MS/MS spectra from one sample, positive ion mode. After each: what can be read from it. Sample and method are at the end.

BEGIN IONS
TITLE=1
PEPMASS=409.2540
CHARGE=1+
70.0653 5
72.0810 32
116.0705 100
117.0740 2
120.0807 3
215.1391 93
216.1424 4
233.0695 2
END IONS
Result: By mass alone: 116.0705 C5H10NO2+, 72.0810 C4H10N+. Ranked ion formulas (unconfirmed): C18H37N2O8+ 0.49. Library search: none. Retention time: 0.5 min.

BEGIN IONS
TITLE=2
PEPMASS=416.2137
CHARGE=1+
70.0290 3 C3H4NO+
70.0654 4 C4H8N+
86.0965 7 C5H12N+
89.0597 1 C4H9O2+
116.0706 1 C5H10NO2+
120.0808 3 C8H10N+
132.1019 3 C6H14NO2+
140.0819 1 C6H10N3O+
144.0657 1 C6H10NO3+
165.1021 1 C9H13N2O+
166.0864 1 C9H12NO2+
167.1539 1 C10H19N2+
172.0816 2
193.0971 2 C10H13N2O2+
194.1290 3 C10H16N3O+
195.1128 21 C10H15N2O2+
237.1353 1 C11H17N4O2+
254.1611 18 C11H20N5O2+
267.1326 2
285.1651 6 C10H25N2O7+
302.1502 1 C16H20N3O3+
303.1347 3 C16H19N2O4+
303.1756 27
304.1777 3
314.1230 2
315.1452 5
321.1440 2 C16H21N2O5+
326.1818 6 C14H24N5O4+
329.1699 1 C15H25N2O6+
338.1701 1 C16H24N3O5+
339.1549 7 C16H23N2O6+
357.1658 9 C16H25N2O7+
381.1767 2 C17H25N4O6+
398.2034 14 C17H28N5O6+
399.2074 1
416.2140 100 C17H30N5O7+ precursor
END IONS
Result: Best ion formula, uncertain: C17H30N5O7+. This ion alone may not settle the call. Retention time: 0.4 min.

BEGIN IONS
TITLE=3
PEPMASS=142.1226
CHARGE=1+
55.0547 13 C4H7+
56.0499 7 C3H6N+
56.9652 35
58.0657 7 C3H8N+
68.0497 8 C4H6N+
69.0702 25 C5H9+
70.0654 25 C4H8N+
71.0732 15
72.0810 26 C4H10N+
72.9374 17
73.0651 8 C4H9O+
74.0603 19 C3H8NO+
82.0653 18 C5H8N+
84.0809 100 C5H10N+
86.0601 46 C4H8NO+
86.0965 64 C5H12N+
90.9477 9
96.0808 16 C6H10N+
97.0761 9
98.0601 8 C5H8NO+
100.0242 13
100.0756 45 C5H10NO+
101.0078 11
104.0308 8
110.0184 13
113.0356 10
113.9637 41
114.0913 12 C6H12NO+
119.0187 92
123.0918 15
124.0758 29
124.1121 18 C8H14N+
125.0234 8
131.9742 19
137.0295 26
142.1227 100 C8H16NO+ precursor
END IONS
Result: Likely formula C8H15NO ([M+H]+, ion C8H16NO+). Retention time: 0.4 min.

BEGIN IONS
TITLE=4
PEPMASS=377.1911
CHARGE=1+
70.0654 7 C4H8N+
72.0810 16 C4H10N+
84.0809 9 C5H10N+
86.0965 12 C5H12N+
112.0756 6 C6H10NO+
114.0549 3
114.0914 5 C6H12NO+
116.0706 37 C5H10NO2+
120.0807 8 C8H10N+
128.0704 3
130.0862 19 C6H12NO2+
150.0914 33 C9H12NO+
152.1069 3
154.0862 3
166.0862 6 C9H12NO2+
180.1019 9 C10H14NO2+
184.0968 5 C9H14NO3+
194.0811 7 C10H12NO3+
196.0966 5 C10H14NO3+
198.1124 19 C10H16NO3+
199.1199 6
215.1391 24 C10H19N2O3+
216.1232 80 C10H18NO4+
217.1268 3
225.1598 8 C12H21N2O2+
229.1551 3
234.1332 3
242.1019 9 C11H16NO5+
243.1703 4
293.1490 100 C15H21N2O4+
294.1521 7
323.1600 9 C16H23N2O5+
341.1708 97 C16H25N2O6+
342.1741 8
359.1813 22 C16H27N2O7+
377.1904 11 C16H29N2O8+ precursor
END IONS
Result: Likely formula C16H28N2O8 ([M+H]+, ion C16H29N2O8+). Class: Carboxylic acids and derivatives. Retention time: 0.5 min.
Structure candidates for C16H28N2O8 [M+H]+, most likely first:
  CC(C)C(NCC(=O)C(O)C(O)C(O)CO)C(=O)N1CCCC1C(=O)O (in silico), p=9%
  CC(C)C(NCC1(O)OC(CO)C(O)C1O)C(=O)N1CCCC1C(=O)O (in silico), p=5%
  something else, p=86%

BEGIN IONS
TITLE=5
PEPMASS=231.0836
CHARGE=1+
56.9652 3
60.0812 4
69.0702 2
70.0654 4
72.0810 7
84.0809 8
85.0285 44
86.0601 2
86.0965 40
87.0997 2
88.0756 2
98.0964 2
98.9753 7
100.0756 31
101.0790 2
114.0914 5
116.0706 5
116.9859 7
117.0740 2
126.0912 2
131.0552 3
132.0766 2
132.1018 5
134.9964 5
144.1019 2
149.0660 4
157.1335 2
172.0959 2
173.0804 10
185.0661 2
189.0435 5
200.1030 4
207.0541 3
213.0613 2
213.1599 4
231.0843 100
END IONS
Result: By mass alone: 84.0809 C5H10N+, 72.0810 C4H10N+, 70.0654 C4H8N+. Possible markers: 84.0809 (lysine or pipecolate immonium). No confident formula. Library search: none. Retention time: 0.4 min.

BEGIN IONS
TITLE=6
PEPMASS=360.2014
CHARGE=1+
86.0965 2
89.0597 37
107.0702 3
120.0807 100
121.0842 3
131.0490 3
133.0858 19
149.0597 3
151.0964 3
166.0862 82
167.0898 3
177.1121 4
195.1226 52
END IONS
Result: Ranked ion formulas (unconfirmed): C17H30NO7+ 0.84. Under C17H30NO7+: fragments: 195.1226 C8H19O5+, 166.0862 C9H12NO2+, 89.0597 C4H9O2+. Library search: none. Retention time: 0.4 min.

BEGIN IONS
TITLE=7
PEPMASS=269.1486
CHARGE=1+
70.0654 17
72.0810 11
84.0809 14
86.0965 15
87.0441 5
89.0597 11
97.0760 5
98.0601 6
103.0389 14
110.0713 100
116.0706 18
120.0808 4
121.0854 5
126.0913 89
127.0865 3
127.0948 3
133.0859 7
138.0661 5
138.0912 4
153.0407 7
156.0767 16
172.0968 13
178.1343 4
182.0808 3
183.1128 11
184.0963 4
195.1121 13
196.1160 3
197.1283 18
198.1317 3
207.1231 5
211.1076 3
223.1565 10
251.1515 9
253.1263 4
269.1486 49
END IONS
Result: By mass alone: 116.0706 C5H10NO2+, 103.0389 C4H7O3+, 89.0597 C4H9O2+, 86.0965 C5H12N+, 84.0809 C5H10N+, 72.0810 C4H10N+, 70.0654 C4H8N+. Possible markers: 70.0654 (proline immonium). No confident formula. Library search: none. Retention time: 0.5 min.

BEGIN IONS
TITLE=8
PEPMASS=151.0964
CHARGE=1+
56.0499 5
56.9652 2
89.0597 100 C4H9O2+
90.0630 3
92.0306 2
100.0242 4
104.0525 5
107.0702 3
107.9598 5
110.0488 4
119.0541 3
128.0192 6
133.0317 3
134.0600 7
151.0964 2 C6H15O4+ precursor
END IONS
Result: Likely formula C6H14O4 ([M+H]+, ion C6H15O4+). Class: Organooxygen compounds. This scan alone may not settle the call. Retention time: 0.4 min.
Structure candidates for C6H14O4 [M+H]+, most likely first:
  Triethylene glycol, OCCOCCOCCO, p=28%
  something else, p=72%

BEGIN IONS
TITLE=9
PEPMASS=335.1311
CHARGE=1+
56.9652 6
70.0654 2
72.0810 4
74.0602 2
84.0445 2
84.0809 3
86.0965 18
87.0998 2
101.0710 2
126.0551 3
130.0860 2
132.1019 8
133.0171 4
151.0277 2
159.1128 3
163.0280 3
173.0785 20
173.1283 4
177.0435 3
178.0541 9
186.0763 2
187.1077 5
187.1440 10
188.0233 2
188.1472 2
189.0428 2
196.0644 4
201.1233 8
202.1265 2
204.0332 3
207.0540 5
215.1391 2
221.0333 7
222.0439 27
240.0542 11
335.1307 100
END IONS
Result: Neutral losses: C6H10O5 to 173.0785. By mass alone: 126.0551 C6H8NO2+, 101.0710 C4H9N2O+, 86.0965 C5H12N+, 84.0809 C5H10N+, 84.0445 C4H6NO+, 74.0602 C3H8NO+, 72.0810 C4H10N+, 70.0654 C4H8N+. Possible markers: 86.0965 (leucine or isoleucine immonium). No confident formula. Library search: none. Retention time: 0.4 min.

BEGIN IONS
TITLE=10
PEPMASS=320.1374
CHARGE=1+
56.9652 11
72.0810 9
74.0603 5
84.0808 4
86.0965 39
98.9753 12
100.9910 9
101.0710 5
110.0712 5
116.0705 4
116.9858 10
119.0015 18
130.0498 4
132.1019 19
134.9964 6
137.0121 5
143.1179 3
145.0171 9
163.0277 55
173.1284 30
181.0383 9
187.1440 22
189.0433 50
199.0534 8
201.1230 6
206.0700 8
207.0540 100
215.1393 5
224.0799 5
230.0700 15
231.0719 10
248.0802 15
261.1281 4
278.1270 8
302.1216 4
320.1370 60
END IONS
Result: By mass alone: 86.0965 C5H12N+, 72.0810 C4H10N+. Possible markers: 86.0965 (leucine or isoleucine immonium). No confident formula. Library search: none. Retention time: 0.4 min.

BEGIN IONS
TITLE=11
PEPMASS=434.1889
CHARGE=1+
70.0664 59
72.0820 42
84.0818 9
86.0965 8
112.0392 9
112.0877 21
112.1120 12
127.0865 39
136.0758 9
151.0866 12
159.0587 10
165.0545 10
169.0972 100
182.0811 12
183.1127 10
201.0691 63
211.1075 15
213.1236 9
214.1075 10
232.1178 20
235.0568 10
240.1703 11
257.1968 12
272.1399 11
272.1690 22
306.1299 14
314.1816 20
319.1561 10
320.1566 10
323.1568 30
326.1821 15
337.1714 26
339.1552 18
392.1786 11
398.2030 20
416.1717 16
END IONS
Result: Neutral losses: C2H2O to 392.1786. By mass alone: 136.0758 C8H10NO+, 112.1120 C7H14N+, 112.0392 C5H6NO2+, 86.0965 C5H12N+. No confident formula. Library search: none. Retention time: 0.4 min.

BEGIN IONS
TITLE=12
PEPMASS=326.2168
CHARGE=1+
86.0965 69 C5H12N+
89.0597 68 C4H9O2+
107.0703 6 C4H11O3+
110.0713 3
132.1019 70 C6H14NO2+
133.0859 35
151.0965 6 C6H15O4+
156.0768 4
177.1122 7 C8H17O4+
195.1227 100 C8H19O5+
196.1260 3
END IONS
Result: Best ion formula, uncertain: C14H32NO7+. This ion alone may not settle the call. Retention time: 0.4 min.

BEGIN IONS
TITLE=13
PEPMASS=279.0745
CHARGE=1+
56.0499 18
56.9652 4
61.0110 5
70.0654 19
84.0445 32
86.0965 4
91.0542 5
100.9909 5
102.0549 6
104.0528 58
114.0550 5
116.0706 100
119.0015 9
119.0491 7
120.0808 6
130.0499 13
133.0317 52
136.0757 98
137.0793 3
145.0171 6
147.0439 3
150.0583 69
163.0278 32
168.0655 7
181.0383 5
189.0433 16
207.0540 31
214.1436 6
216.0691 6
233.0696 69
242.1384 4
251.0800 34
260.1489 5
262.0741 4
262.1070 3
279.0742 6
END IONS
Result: Neutral losses: CO to 251.0800, CH2O2 to 233.0696. By mass alone: 130.0499 C5H8NO3+, 120.0808 C8H10N+, 116.0706 C5H10NO2+, 102.0549 C4H8NO2+, 84.0445 C4H6NO+, 70.0654 C4H8N+, 56.0499 C3H6N+. Possible markers: 84.0445 (glutamate or glutamine fragment), 70.0654 (proline immonium). No confident formula. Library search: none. Retention time: 0.5 min.

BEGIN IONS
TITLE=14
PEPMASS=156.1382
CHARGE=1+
55.0547 5 C4H7+
56.9652 9
58.0656 7 C3H8N+
69.0702 19 C5H9+
70.0654 36 C4H8N+
71.0731 4
72.0810 8 C4H10N+
73.0650 6 C4H9O+
82.0653 9 C5H8N+
83.0605 3
84.0808 10 C5H10N+
85.0887 26
86.0600 4 C4H8NO+
86.0842 3
86.0965 16 C5H12N+
88.0757 30 C4H10NO+
92.0306 3
95.0604 5
96.0807 11 C6H10N+
97.0649 3
98.0964 3 C6H12N+
100.0756 22 C5H10NO+
110.0493 3
110.0713 73
110.0964 3 C7H12N+
111.0744 3
112.0756 5
114.0914 6 C6H12NO+
119.0543 3
121.1011 3
128.1433 5 C8H18N+
136.1121 6
138.1277 15 C9H16N+
139.1229 3
140.1068 5 C8H14NO+
156.1384 100 C9H18NO+ precursor
END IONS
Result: Likely formula C9H17NO ([M+H]+, ion C9H18NO+). Retention time: 0.4 min.

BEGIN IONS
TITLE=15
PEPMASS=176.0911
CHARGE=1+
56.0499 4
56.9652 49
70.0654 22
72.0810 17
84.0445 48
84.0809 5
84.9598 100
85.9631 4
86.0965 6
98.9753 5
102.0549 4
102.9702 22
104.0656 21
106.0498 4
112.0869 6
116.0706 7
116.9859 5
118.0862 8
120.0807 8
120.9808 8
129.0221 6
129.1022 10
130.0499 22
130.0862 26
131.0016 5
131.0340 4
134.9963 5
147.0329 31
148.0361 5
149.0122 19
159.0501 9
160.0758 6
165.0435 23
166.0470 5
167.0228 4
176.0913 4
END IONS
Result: Likely formula C7H13NO4 ([M+H]+, ion C7H14NO4+). Some main peaks are unassigned, so the spectrum may be mixed. Retention time: 0.4 min.

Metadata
Organism or sample type: Homo sapiens
Mass spectrometer: Q Exactive
Study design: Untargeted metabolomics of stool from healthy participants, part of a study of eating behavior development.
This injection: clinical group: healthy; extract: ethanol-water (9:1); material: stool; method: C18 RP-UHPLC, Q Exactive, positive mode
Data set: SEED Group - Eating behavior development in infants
